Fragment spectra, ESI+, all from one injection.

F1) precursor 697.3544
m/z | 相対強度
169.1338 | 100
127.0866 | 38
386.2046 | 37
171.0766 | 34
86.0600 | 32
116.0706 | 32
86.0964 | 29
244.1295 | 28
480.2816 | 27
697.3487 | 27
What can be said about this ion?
By mass alone: 171.0766 C7H11N2O3+, 169.1338 C9H17N2O+, 127.0866 C6H11N2O+, 116.0706 C5H10NO2+, 86.0964 C5H12N+, 86.0600 C4H8NO+. Commonly read as 86.0964 (leucine or isoleucine immonium), though other structures fit. RT 3.6 min.

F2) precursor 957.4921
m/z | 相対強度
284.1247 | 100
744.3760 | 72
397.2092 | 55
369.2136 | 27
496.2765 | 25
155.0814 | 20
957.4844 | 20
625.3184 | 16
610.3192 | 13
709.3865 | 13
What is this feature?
By mass alone: 155.0814 C7H11N2O2+. RT 3.6 min.

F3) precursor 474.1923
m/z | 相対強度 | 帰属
229.1552 | 100 | C11H21N2O3+
70.0652 | 76 | C4H8N+
154.0500 | 19 | C7H8NO3+
183.1496 | 11 | C10H19N2O+
246.0436 | 10 | C9H12NO5S+
86.0965 | 6 | C5H12N+
Which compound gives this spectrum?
Best ion formula, uncertain: C20H32N3O8S+. RT 3.6 min.

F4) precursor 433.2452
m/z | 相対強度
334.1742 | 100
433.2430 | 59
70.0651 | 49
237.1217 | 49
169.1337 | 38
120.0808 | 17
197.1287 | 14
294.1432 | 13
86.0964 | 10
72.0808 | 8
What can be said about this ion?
By mass alone: 169.1337 C9H17N2O+, 120.0808 C8H10N+, 86.0964 C5H12N+, 72.0808 C4H10N+, 70.0651 C4H8N+. Commonly read as 120.0808 (phenylalanine immonium), 70.0651 (proline immonium), though other structures fit. RT 3.7 min.

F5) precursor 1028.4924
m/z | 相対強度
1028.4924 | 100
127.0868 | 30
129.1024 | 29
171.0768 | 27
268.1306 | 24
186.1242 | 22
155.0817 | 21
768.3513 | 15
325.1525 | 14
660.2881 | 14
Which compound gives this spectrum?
By mass alone: 171.0768 C7H11N2O3+, 155.0817 C7H11N2O2+, 129.1024 C6H13N2O+, 127.0868 C6H11N2O+. RT 3.7 min.

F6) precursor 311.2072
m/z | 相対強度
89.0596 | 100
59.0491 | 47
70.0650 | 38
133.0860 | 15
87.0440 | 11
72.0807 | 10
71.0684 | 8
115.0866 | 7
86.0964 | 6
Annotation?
By mass alone: 115.0866 C5H11N2O+, 89.0596 C4H9O2+, 87.0440 C4H7O2+, 86.0964 C5H12N+, 72.0807 C4H10N+, 70.0650 C4H8N+, 59.0491 C3H7O+. Commonly read as 89.0596 (polyethylene glycol unit), 70.0650 (proline immonium), though other structures fit. RT 3.7 min.

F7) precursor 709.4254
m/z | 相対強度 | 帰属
301.1568 | 100 | 
226.1230 | 21 | C15H16NO+
169.1365 | 20 | 
497.2816 | 18 | C21H37N8O6+
310.2188 | 11 | C10H28N7O4+
284.1299 | 10 | 
86.0977 | 10 | 
197.1320 | 9 | C15H17+
213.1640 | 8 | C16H21+
185.1683 | 7 | 
Identity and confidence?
Likely formula C33H56N8O9 ([M+H]+, ion C33H57N8O9+). Likely class: Polypeptides. RT 3.7 min.

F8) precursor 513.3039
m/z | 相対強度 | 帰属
229.1554 | 100 | C11H21N2O3+
70.0652 | 48 | C4H8N+
72.0809 | 45 | C4H10N+
158.0928 | 27 | C6H12N3O2+
285.1567 | 23 | C12H21N4O4+
186.0879 | 19 | C7H12N3O3+
156.0771 | 15 | C6H10N3O2+
155.0818 | 9 | C7H11N2O2+
86.0966 | 9 | C5H12N+
268.1665 | 7 | C13H22N3O3+
Identity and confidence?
Best ion formula, uncertain: C23H41N6O7+. RT 3.7 min.

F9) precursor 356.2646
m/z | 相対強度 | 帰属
89.0597 | 100 | C4H9O2+
133.0861 | 36 | 
70.0651 | 27 | 
86.0965 | 9 | 
147.1019 | 9 | C7H15O3+
103.0754 | 8 | C5H11O2+
72.0807 | 7 | 
311.2083 | 6 | 
87.0441 | 6 | C4H7O2+
253.1656 | 5 | C11H25O6+ (C5H13NO lost)
What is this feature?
Best ion formula, uncertain: C16H38NO7+. Likely class: Organooxygen compounds. RT 3.7 min.

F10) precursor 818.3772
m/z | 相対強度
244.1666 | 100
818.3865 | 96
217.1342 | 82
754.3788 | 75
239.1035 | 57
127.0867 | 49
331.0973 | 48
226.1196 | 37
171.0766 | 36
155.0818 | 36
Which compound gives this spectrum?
By mass alone: 171.0766 C7H11N2O3+, 155.0818 C7H11N2O2+, 127.0867 C6H11N2O+. RT 3.7 min.

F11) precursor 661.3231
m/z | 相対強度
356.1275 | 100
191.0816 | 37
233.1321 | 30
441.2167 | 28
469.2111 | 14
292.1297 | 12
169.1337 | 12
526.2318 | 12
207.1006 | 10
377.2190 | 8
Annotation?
By mass alone: 169.1337 C9H17N2O+. RT 3.7 min.

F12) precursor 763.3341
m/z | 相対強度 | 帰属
244.1660 | 100 | C11H22N3O3+
763.3332 | 79 | precursor
699.3351 | 59 | C34H47N6O10+ (CH4OS lost)
212.0557 | 42 | C9H10NO5+
345.1122 | 39 | 
226.1556 | 23 | C11H20N3O2+
373.1078 | 17 | 
428.1830 | 16 | 
276.0545 | 16 | 
217.1340 | 16 | C13H17N2O+
Identity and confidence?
Best ion formula, uncertain: C35H51N6O11S+. RT 3.7 min.

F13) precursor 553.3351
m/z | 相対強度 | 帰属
244.1293 | 100 | C10H18N3O4+
230.1138 | 22 | C9H16N3O4+
147.0765 | 16 | C5H11N2O3+
183.1494 | 13 | C10H19N2O+
211.1443 | 12 | C11H19N2O2+
72.0808 | 11 | C4H10N+
553.3328 | 5 | precursor
227.1029 | 5 | C10H15N2O4+
Which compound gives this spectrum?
Tentatively CC(C)CC(N)C(=O)N1CCCC1C(=O)NC(C(=O)N1CCCC1C(=O)NC(CCC(N)=O)C(=O)O)C(C)C or a related isomer (C26H44N6O7, [M+H]+). RT 3.7 min.
Possible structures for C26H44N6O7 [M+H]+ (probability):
- 0.32 CC(C)CC(N)C(=O)N1CCCC1C(=O)NC(C(=O)N1CCCC1C(=O)NC(CCC(N)=O)C(=O)O)C(C)C
- 0.68 something else

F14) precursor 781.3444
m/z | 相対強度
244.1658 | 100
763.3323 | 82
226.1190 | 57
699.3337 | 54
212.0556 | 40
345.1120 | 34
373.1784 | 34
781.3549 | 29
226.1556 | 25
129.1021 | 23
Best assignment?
Precursor loses H2O to 763.3323. By mass alone: 129.1021 C6H13N2O+. RT 3.7 min.

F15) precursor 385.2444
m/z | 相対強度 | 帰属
89.0597 | 100 | 
133.0861 | 34 | 
87.0440 | 10 | C4H7O2+
177.1127 | 4 | 
Which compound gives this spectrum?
Best ion formula, uncertain: C18H33N4O5+. May be an in-source fragment. RT 3.7 min.

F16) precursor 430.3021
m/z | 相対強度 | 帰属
89.0595 | 100 | C4H9O2+
133.0858 | 54 | 
283.1759 | 11 | C12H27O7+ (C7H17NO2 lost)
177.1122 | 10 | C8H17O4+
87.0438 | 9 | C4H7O2+
70.0649 | 7 | 
385.2444 | 6 | C17H37O9+ (C2H7N lost)
239.1492 | 6 | C10H23O6+ (C9H21NO3 lost)
147.1015 | 4 | C7H15O3+
What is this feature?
Best ion formula, uncertain: C19H44NO9+. RT 3.7 min.
Possible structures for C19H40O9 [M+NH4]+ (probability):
- 0.12 CC(C)OCCOCCOCCOCCOCCOCCOCCOCCO
- 0.04 CCCOCCOCCOCCOCCOCCOCCOCCOCCO
- 0.84 something else

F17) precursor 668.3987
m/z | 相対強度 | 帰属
555.3141 | 100 | C25H43N6O8+ (C6H11NO lost)
183.1494 | 76 | C10H19N2O+
211.1443 | 57 | C11H19N2O2+
86.0963 | 51 | C5H12N+
308.1976 | 45 | C16H26N3O3+
668.3970 | 45 | precursor
248.1244 | 43 | C9H18N3O5+
458.2613 | 39 | C20H36N5O7+
98.0599 | 24 | C5H8NO+
409.2457 | 20 | C20H33N4O5+
Best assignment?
Tentatively CCC(C)C(N)C(=O)N1CCCC1C(=O)N1CCCC1C(=O)NC(CC(C)C)C(=O)NC(C(=O)NC(CCC(N)=O)C(=O)O)C(C)O or a related isomer (C31H53N7O9, [M+H]+). Likely class: Polypeptides. RT 3.8 min.
Possible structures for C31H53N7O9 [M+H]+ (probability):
- 0.24 CCC(C)C(N)C(=O)N1CCCC1C(=O)N1CCCC1C(=O)NC(CC(C)C)C(=O)NC(C(=O)NC(CCC(N)=O)C(=O)O)C(C)O
- 0.76 something else

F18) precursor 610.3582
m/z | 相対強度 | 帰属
286.1772 | 100 | 
183.1497 | 73 | C10H19N2O+
212.1037 | 68 | C9H14N3O3+
325.1878 | 48 | C15H25N4O4+
211.1449 | 48 | C11H19N2O2+
86.0966 | 41 | C5H12N+
305.0859 | 39 | 
304.0825 | 32 | 
199.0719 | 29 | 
610.3556 | 29 | precursor
Which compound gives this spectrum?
Likely formula C28H47N7O8 ([M+H]+, ion C28H48N7O8+). A better scan would help confirm this. RT 3.8 min.

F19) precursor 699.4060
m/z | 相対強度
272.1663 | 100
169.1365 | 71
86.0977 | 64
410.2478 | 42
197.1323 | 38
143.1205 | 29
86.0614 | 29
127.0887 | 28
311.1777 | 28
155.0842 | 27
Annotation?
Best ion formula, uncertain: C31H55N8O10+. A better scan would help confirm this. RT 3.8 min.

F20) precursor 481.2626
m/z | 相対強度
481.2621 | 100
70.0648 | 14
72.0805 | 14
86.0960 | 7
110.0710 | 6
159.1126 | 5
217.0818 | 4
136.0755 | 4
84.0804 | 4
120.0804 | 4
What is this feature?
By mass alone: 159.1126 C7H15N2O2+, 136.0755 C8H10NO+, 120.0804 C8H10N+, 110.0710 C5H8N3+, 86.0960 C5H12N+, 84.0804 C5H10N+, 72.0805 C4H10N+, 70.0648 C4H8N+. Commonly read as 136.0755 (tyrosine immonium), 120.0804 (phenylalanine immonium), 110.0710 (histidine immonium), though other structures fit. RT 3.8 min.

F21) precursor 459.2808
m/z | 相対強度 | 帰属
89.0597 | 100 | C4H9O2+
133.0861 | 46 | 
70.0651 | 34 | C4H8N+
86.0964 | 18 | C5H12N+
72.0807 | 14 | C4H10N+
87.0440 | 9 | C4H7O2+
215.1400 | 7 | C10H19N2O3+
177.1129 | 6 | 
244.1305 | 6 | 
122.0714 | 5 | C6H8N3+
What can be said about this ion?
Best ion formula, uncertain: C21H39N4O7+. A better scan would help confirm this. RT 3.8 min.

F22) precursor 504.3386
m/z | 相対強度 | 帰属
70.0651 | 100 | 
89.0597 | 66 | C4H9O2+
133.0861 | 43 | 
86.0964 | 26 | 
217.1345 | 24 | 
120.0809 | 15 | 
129.1024 | 15 | 
183.1499 | 14 | 
244.1305 | 13 | 
334.1777 | 12 | 
What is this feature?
Best ion formula, uncertain: C22H50NO11+. RT 3.8 min.

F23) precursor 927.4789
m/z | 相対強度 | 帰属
284.1249 | 100 | 
714.3672 | 82 | 
397.2096 | 56 | 
369.2142 | 27 | 
496.2771 | 23 | 
155.0815 | 23 | C7H11N2O2+
927.4755 | 17 | precursor
625.3201 | 15 | 
610.3203 | 15 | 
709.3875 | 13 | 
Best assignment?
Best ion formula, uncertain: C40H67N10O15+. RT 3.8 min.

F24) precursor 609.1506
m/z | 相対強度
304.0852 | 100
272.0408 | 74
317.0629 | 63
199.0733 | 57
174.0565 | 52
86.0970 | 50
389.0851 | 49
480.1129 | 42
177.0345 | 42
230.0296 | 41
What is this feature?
By mass alone: 86.0970 C5H12N+. Commonly read as 86.0970 (leucine or isoleucine immonium), though other structures fit. RT 3.8 min.

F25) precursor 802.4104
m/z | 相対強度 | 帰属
110.0712 | 100 | C5H8N3+
802.4086 | 87 | precursor
169.1337 | 61 | C9H17N2O+
235.1194 | 53 | C11H15N4O2+
437.2042 | 50 | 
687.3459 | 48 | C32H47N8O9+ (C5H9NO2 lost)
253.1299 | 45 | C11H17N4O3+
338.1351 | 33 | 
409.2094 | 31 | 
251.1506 | 15 | C12H19N4O2+
What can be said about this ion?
Likely formula C37H55N9O11 ([M+H]+, ion C37H56N9O11+). RT 3.8 min.

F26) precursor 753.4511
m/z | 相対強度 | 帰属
345.1772 | 100 | 
226.1192 | 34 | C10H16N3O3+
541.2974 | 23 | C24H41N6O8+
169.1339 | 17 | C9H17N2O+
327.1669 | 10 | 
213.1604 | 9 | C11H21N2O2+
310.2136 | 9 | C16H28N3O3+
197.1286 | 7 | C10H17N2O2+
185.1654 | 7 | C10H21N2O+
328.1510 | 7 | 
What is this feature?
Likely formula C35H60N8O10 ([M+H]+, ion C35H61N8O10+). RT 3.8 min.
Possible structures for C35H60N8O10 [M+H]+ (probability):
- 0.06 CC(C)CC(NC(=O)C(N)C(C)C)C(=O)N1CCCC1C(=O)NC(C(=O)N1CCCC1C(=O)NC(CCC(N)=O)C(=O)NC(C(=O)O)C(C)O)C(C)C (in silico)
- 0.04 CCC(C)C(NC(=O)C(N)C(C)C)C(=O)N1CCCC1C(=O)NC(C(=O)N1CCCC1C(=O)NC(CCC(N)=O)C(=O)NC(C(=O)O)C(C)O)C(C)C (in silico)
- 0.90 something else

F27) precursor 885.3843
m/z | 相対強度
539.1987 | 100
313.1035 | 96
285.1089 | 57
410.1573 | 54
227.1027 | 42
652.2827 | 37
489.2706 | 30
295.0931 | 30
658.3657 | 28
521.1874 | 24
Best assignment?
Unknown. RT 3.8 min.

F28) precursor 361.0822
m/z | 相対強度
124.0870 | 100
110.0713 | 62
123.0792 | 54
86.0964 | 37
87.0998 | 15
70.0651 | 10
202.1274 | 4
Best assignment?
By mass alone: 124.0870 C6H10N3+, 110.0713 C5H8N3+, 86.0964 C5H12N+, 70.0651 C4H8N+. Commonly read as 110.0713 (histidine immonium), 86.0964 (leucine or isoleucine immonium), though other structures fit. Ranked ion formulas (unconfirmed): C12H17N4O7S+, score 0.40. RT 3.8 min.

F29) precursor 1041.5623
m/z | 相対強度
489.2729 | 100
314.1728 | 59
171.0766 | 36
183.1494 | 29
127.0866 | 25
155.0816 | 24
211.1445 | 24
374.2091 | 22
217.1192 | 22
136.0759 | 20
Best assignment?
By mass alone: 171.0766 C7H11N2O3+, 155.0816 C7H11N2O2+, 136.0759 C8H10NO+, 127.0866 C6H11N2O+. Commonly read as 136.0759 (tyrosine immonium), though other structures fit. RT 3.8 min.

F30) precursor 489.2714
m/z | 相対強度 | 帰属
70.0651 | 100 | C4H8N+
136.0757 | 70 | C8H10NO+
183.1493 | 58 | C10H19N2O+
233.1288 | 56 | C13H17N2O2+
211.1443 | 53 | C11H19N2O2+
279.1345 | 41 | C14H19N2O4+
261.1236 | 36 | C14H17N2O3+
116.0706 | 32 | C5H10NO2+
374.2081 | 28 | C20H28N3O4+ (C5H9NO2 lost)
489.2702 | 17 | precursor
What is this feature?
Tentatively CC(C)CC(N)C(=O)N1CCCC1C(=O)NC(Cc1ccc(O)cc1)C(=O)N1CCCC1C(=O)O or a related isomer (C25H36N4O6, [M+H]+). RT 3.8 min.
Possible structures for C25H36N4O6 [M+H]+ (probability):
- 0.11 CC(C)CC(N)C(=O)N1CCCC1C(=O)NC(Cc1ccc(O)cc1)C(=O)N1CCCC1C(=O)O
- 0.89 something else

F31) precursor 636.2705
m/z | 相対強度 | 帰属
314.1711 | 100 | C14H24N3O5+
315.1743 | 85 | 
217.1340 | 36 | C13H17N2O+
217.1172 | 29 | 
245.1287 | 26 | C14H17N2O2+
360.1914 | 21 | 
218.1216 | 20 | C10H20NO2S+
86.0963 | 18 | C5H12N+
277.0854 | 15 | 
259.0748 | 12 | 
Which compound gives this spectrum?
Likely formula C29H41N5O9S ([M+H]+, ion C29H42N5O9S+). Likely class: Polypeptides. RT 3.8 min.

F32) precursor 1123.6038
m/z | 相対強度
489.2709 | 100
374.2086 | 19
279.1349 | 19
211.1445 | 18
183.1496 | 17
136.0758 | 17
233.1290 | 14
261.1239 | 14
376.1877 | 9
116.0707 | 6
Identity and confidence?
By mass alone: 136.0758 C8H10NO+, 116.0707 C5H10NO2+. Commonly read as 136.0758 (tyrosine immonium), though other structures fit. RT 3.8 min.

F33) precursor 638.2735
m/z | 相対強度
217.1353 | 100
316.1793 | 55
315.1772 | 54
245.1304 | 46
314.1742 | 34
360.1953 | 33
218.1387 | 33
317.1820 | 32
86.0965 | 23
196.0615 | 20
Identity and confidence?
By mass alone: 86.0965 C5H12N+. Commonly read as 86.0965 (leucine or isoleucine immonium), though other structures fit. RT 3.8 min.

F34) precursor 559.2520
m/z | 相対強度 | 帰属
144.0810 | 100 | C10H10N+
171.0921 | 61 | C11H11N2+
86.0964 | 58 | C5H12N+
228.1352 | 39 | C10H18N3O3+
229.1193 | 33 | 
84.0443 | 26 | C4H6NO+
72.0808 | 23 | C4H10N+
246.1457 | 18 | C10H20N3O4+
244.0937 | 18 | C9H14N3O5+
182.0606 | 16 | C12H8NO+
Which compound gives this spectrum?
Likely formula C26H34N6O8 ([M+H]+, ion C26H35N6O8+). RT 3.8 min.
Possible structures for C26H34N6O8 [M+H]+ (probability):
- 0.10 CC(C)C(NC(=O)C(CCC(N)=O)NC(=O)C(CC(=O)O)NC(=O)C1Cc2c([nH]c3ccccc23)CN1)C(=O)O (in silico)
- 0.90 something else

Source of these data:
Organism: Escherichia coli
Instrument: Orbitrap ID-X
Medium: M20
Extract: XAD resin
Method: Orbitrap ID-X LC-MS/MS
Study: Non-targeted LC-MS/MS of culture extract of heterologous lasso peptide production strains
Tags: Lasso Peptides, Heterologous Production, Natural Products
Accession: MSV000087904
